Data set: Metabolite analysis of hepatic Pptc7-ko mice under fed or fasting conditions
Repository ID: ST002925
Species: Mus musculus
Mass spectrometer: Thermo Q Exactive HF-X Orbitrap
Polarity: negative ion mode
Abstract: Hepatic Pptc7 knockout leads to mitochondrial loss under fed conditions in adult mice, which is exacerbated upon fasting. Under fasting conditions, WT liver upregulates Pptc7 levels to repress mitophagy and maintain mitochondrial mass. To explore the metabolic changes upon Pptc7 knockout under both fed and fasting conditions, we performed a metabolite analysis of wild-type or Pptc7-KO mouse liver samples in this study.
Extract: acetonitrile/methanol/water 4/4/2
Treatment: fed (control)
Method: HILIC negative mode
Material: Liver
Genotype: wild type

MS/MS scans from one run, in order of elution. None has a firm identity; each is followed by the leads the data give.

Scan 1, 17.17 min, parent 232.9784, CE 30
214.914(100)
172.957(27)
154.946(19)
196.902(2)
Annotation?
Likely inorganic or metal-containing ion. The spectrum may be mixed.

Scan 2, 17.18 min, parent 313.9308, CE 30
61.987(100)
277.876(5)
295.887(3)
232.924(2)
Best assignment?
Likely inorganic or metal-containing ion.

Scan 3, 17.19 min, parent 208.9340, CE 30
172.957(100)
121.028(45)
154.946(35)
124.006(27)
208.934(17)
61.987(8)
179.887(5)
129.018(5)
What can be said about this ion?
Likely metal adduct ion.

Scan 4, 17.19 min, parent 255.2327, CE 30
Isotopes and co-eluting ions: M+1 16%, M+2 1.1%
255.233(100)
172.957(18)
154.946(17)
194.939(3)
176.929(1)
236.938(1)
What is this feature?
Tentative composition C16H31O2-.

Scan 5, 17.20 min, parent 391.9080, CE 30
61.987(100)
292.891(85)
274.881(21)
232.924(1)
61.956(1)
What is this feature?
Likely inorganic or metal-containing ion.

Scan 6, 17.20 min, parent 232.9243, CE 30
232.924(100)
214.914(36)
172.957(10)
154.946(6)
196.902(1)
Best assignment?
Likely inorganic or metal-containing ion.

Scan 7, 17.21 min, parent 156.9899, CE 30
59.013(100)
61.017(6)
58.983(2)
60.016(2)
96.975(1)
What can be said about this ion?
Losses from the precursor: H3PO4 to 59.013. The spectrum may be mixed.

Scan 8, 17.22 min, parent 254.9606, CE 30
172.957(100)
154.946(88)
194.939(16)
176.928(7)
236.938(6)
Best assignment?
Likely inorganic or metal-containing ion. The spectrum may be mixed.

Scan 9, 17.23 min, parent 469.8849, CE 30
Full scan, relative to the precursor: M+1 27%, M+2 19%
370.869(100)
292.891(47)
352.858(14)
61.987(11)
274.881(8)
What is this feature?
Likely inorganic or metal-containing ion.

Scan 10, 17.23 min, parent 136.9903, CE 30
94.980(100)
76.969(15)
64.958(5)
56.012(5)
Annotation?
Likely inorganic or metal-containing ion. A better scan would help confirm this.

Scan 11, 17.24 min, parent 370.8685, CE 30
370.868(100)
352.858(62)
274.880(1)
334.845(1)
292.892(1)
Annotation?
Likely inorganic or metal-containing ion.

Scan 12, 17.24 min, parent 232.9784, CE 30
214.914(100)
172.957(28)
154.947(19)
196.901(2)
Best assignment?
Likely inorganic or metal-containing ion. The spectrum may be mixed.

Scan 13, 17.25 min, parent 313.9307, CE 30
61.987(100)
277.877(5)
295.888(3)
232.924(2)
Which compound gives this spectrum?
Likely inorganic or metal-containing ion.

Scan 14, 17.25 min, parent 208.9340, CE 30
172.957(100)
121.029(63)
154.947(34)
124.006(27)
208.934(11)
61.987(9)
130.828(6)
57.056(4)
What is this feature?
Likely metal adduct ion.

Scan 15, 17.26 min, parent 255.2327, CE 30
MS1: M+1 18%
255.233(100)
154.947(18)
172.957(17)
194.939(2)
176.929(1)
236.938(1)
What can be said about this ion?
Tentative composition C16H31O2-.
